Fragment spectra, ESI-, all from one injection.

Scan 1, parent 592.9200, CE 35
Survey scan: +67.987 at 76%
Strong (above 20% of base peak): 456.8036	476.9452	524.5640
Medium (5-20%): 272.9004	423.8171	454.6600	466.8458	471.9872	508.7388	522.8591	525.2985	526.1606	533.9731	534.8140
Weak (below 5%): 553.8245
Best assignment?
Likely inorganic or metal-containing ion. tR 11.2 min.

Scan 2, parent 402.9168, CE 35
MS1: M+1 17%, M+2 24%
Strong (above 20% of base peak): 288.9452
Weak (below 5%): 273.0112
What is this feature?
Likely inorganic or metal-containing ion. This scan alone may not settle the call. tR 10.1 min.

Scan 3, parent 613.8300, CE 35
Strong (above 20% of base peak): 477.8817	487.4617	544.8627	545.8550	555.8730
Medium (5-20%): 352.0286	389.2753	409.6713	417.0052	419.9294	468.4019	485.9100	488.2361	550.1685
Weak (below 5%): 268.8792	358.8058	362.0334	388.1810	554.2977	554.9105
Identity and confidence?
Likely inorganic or metal-containing ion. The spectrum may be mixed. tR 11.1 min.

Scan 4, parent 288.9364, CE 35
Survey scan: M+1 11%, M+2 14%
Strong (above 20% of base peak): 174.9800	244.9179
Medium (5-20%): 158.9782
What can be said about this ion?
Likely inorganic or metal-containing ion. tR 10.4 min.

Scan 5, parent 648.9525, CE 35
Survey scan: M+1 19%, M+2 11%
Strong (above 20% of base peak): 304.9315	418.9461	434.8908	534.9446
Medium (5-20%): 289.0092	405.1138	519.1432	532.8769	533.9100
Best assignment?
Likely inorganic or metal-containing ion. tR 10.3 min.

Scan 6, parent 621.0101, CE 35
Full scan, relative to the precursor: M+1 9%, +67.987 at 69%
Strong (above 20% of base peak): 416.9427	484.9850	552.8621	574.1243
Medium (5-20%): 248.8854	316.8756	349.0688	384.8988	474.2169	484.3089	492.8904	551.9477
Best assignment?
Likely inorganic or metal-containing ion. tR 11.1 min.

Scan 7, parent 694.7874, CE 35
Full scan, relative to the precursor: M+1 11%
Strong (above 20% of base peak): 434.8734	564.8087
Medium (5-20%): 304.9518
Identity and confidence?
Likely inorganic or metal-containing ion. tR 10.1 min.

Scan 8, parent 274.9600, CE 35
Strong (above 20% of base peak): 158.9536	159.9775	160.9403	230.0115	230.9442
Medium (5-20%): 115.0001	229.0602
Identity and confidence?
Likely inorganic or metal-containing ion. The spectrum may be mixed. tR 10.2 min.

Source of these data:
Listed for the study as a whole: food metagenome, blank sample
Instrument: LTQ-FT (Thermo Fisher Scientific)
Sample metadata: food: Cheese (Parmesan); organism: food metagenome
Study: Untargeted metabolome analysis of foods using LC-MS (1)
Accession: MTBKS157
